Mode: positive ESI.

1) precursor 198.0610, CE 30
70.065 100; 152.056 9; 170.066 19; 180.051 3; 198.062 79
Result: Ranked ion formulas (unconfirmed): C5H12NO7+ 0.88. Top candidate: [M+H]+ of C5H11NO7. Assuming C5H12NO7+: assigned ions: 170.066 C4H12NO6+, 152.056 C4H10NO5+. The spectrum may be mixed. It comes off at 23 s.

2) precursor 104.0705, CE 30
45.034 14 [C2H5O+ loss of C2H5NO]; 58.065 12 [C3H8N+ loss of CH2O2]; 60.081 58 [C3H10N+ loss of CO2]; 69.034 10 [C4H5O+ loss of H2O + NH3]; 86.060 37 [C4H8NO+ loss of H2O]; 87.044 100 [C4H7O2+ loss of NH3]; 104.071 39 [C4H10NO2+ (precursor)]
Result: [M+H]+ of C4H9NO2; best candidate, uncertain: gamma-Aminobutyric acid, NCCCC(=O)O. (p = 0.58) The spectrum may be mixed. It comes off at 24 s.
Candidates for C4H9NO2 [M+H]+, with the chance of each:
  0.58 gamma-Aminobutyric acid, NCCCC(=O)O
  0.04 3-Aminobutanoic acid, CC(N)CC(=O)O
  0.38 none of these

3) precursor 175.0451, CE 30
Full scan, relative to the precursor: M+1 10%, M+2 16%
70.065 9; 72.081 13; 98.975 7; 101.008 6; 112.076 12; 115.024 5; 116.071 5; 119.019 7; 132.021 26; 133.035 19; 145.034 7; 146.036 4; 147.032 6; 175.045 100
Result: Neutral losses: CH2O to 145.034, C2H2O to 133.035, C2H4O2 to 115.024. It comes off at 24 s.

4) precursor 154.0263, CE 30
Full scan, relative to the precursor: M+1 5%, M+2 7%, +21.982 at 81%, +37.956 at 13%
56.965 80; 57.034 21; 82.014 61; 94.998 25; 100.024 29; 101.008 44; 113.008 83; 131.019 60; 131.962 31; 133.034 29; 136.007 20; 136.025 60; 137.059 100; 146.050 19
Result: By mass alone: 57.034 C3H5O+. It comes off at 24 s.

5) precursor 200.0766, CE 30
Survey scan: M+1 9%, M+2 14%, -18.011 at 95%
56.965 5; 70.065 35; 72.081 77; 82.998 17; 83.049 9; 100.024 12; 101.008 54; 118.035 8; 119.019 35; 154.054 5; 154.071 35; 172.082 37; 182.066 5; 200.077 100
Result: Neutral losses: CO to 172.082, CH2O2 to 154.071. It comes off at 24 s.

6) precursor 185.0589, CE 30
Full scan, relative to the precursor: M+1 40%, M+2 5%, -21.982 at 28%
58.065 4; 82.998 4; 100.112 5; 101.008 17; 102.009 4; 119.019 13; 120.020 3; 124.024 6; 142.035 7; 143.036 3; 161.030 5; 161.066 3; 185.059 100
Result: By mass alone: 58.065 C3H8N+. It comes off at 24 s.

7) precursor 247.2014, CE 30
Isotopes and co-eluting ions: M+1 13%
72.081 3; 86.096 2; 104.107 100 [C5H14NO+]; 105.110 2
Result: Ion formula probably C12H27N2O3+. (p = 0.68). It comes off at 25 s.

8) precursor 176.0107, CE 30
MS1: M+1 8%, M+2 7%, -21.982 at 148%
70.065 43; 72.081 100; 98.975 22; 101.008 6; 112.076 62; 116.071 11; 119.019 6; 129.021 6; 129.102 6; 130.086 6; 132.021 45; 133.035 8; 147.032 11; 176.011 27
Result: Ion formula probably C7H7KNO2+. This ion alone may not settle the call. Some main peaks are unassigned, so the spectrum may be mixed. It comes off at 25 s.

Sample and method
Organism or sample type: Medicago sativa (alfalfa silage)
Instrument: Thermo Orbitrap Exploris 120
Study design: Alfalfa silage was prepared with or without a Lactiplantibacillus plantarum BX62 inoculant and analysed by untargeted metabolomics. The study asks whether inoculation changes silage flavonoid content, which is linked to higher milk fat in goats fed the silage.
Run details: method: positive mode; material: alfalfa silage; treatment: no inoculation (water spray control); sample source: CK Silage; chromatography: Reversed phase; Phenomenex Kinetex HILIC (50 x 2.1 mm, 2.6 μm)
Project: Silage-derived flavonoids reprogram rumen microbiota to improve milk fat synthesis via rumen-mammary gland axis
